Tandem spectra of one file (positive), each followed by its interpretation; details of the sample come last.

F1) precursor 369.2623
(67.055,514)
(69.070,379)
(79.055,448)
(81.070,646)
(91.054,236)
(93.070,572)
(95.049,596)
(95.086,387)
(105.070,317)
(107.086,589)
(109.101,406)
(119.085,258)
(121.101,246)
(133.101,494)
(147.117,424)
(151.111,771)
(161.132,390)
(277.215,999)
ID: Probably MG 18:3;O, C21H36O5, as [M+H]+. (p = 0.72). It comes off at 9.4 min.
Annotated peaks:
  67.055 = C5H7+
  69.070 = C5H9+
  79.055 = C6H7+
  81.070 = C6H9+
  91.054 = C7H7+
  93.070 = C7H9+
  95.049 = C6H7O+
  95.086 = C7H11+
  105.070 = C8H9+
  107.086 = C8H11+
  109.101 = C8H13+
  119.085 = C9H11+
  121.101 = C9H13+
  133.101 = C10H13+
  147.117 = C11H15+
  151.111 = C10H15O+
  161.132 = C12H17+
  277.215 = C18H29O2+ loss of C3H8O3

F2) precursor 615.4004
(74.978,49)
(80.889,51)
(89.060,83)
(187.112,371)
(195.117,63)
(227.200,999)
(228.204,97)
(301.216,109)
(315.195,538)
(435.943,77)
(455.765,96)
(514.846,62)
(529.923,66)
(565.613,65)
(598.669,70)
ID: Tentative formulas, best first: C33H60O8P+ (58% of fragment height); C40H55O5+ (58% of fragment height). Top candidate: [M+H]+ of C33H59O8P. Under C33H60O8P+: fragments: 315.195 C20H27O3+, 301.216 C20H29O2+, 227.200 C14H27O2+, 195.117 C15H15+, 187.112 C13H15O+. It comes off at 9.7 min.

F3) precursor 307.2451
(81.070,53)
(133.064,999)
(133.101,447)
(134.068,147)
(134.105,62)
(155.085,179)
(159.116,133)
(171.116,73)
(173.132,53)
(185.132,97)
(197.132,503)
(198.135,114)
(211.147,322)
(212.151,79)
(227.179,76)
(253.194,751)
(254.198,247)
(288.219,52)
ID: Likely formula C19H28O2 ([M+NH4]+, ion C19H32NO2+). The selected precursor is its M+1 isotope peak. (p = 0.84). It comes off at 9.7 min.

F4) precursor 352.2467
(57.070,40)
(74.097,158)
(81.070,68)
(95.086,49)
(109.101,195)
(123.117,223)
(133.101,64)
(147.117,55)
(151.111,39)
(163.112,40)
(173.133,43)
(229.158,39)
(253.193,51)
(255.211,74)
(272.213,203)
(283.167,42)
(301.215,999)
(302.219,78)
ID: Likely formula C20H30O4 ([M+NH4]+, ion C20H34NO4+). It comes off at 9.7 min.

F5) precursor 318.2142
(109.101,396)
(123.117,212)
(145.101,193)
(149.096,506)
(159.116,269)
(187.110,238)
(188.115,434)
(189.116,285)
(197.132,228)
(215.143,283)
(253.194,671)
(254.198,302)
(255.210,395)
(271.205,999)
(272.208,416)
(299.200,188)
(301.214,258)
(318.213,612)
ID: By mass alone: 123.117 C9H15+, 109.101 C8H13+. It comes off at 9.7 min.

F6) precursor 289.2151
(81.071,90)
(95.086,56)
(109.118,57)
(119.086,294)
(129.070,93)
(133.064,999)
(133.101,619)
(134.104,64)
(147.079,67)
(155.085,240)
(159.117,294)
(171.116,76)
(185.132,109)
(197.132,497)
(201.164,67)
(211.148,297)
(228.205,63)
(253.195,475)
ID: Likely formula C19H28O2 ([M+H]+, ion C19H29O2+). (p = 0.88). It comes off at 10.5 min.
Annotated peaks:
  81.071 = C6H9+
  95.086 = C7H11+
  119.086 = C9H11+
  129.070 = C10H9+
  133.064 = C9H9O+
  133.101 = C10H13+
  147.079 = C10H11O+
  155.085 = C12H11+
  159.117 = C12H15+
  171.116 = C13H15+
  185.132 = C14H17+
  201.164 = C15H21+ loss of C4H8O2
  211.148 = C16H19+ loss of C3H10O2
  253.195 = C19H25+ loss of 2 H2O

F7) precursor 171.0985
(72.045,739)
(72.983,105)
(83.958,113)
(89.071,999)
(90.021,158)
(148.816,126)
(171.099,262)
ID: Not annotated. It comes off at 12.3 min.

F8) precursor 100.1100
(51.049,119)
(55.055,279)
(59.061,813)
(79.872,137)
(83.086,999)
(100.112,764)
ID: Not annotated. It comes off at 13.6 min.

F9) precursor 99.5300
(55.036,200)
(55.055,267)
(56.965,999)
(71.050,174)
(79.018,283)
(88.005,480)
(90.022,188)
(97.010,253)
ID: Unknown. It comes off at 14.2 min.

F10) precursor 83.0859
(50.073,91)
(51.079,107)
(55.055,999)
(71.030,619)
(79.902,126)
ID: Losses from the precursor: C2H4 to 55.055. By mass alone: 55.055 C4H7+. It comes off at 14.4 min.

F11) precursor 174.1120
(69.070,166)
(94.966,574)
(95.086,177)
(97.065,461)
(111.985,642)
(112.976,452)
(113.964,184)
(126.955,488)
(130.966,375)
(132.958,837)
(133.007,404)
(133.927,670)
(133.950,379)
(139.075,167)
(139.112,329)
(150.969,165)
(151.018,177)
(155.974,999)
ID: Likely formula C8H12O3 ([M+NH4]+, ion C8H16NO3+). Some main peaks are unassigned, so the spectrum may be mixed. It comes off at 14.8 min.

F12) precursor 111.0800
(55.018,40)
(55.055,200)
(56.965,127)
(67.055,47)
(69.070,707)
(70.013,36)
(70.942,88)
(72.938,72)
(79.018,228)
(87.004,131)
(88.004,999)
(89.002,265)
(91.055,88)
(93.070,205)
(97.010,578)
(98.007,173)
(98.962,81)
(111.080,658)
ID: Ion formula C7H11O+; adduct and structure open. This ion alone may not settle the call. Some main peaks are unassigned, so the spectrum may be mixed. It comes off at 14.9 min.

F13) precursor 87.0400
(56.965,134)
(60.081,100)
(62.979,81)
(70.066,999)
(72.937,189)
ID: No confident match or formula. It comes off at 14.9 min.

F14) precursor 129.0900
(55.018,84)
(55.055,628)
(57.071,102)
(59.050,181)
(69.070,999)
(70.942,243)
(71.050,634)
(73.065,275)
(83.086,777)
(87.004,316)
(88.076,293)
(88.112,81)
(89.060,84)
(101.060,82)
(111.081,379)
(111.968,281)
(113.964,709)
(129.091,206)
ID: Likely formula C7H12O2 ([M+H]+, ion C7H13O2+). (p = 0.88). It comes off at 14.9 min.
Annotated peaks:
  55.018 = C3H3O+ loss of C4H10O
  55.055 = C4H7+ loss of C3H6O2
  57.071 = C4H9+ loss of C3H4O2
  59.050 = C3H7O+ loss of C4H6O
  69.070 = C5H9+ loss of C2H4O2
  71.050 = C4H7O+ loss of C3H6O
  73.065 = C4H9O+ loss of C3H4O
  83.086 = C6H11+ loss of CH2O2
  101.060 = C5H9O2+ loss of C2H4
  111.081 = C7H11O+ loss of H2O
  129.091 = C7H13O2+ precursor

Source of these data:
Organisms in the study include: Bacteria, Fungi
Acquired on: Q Exactive Plus
Preparation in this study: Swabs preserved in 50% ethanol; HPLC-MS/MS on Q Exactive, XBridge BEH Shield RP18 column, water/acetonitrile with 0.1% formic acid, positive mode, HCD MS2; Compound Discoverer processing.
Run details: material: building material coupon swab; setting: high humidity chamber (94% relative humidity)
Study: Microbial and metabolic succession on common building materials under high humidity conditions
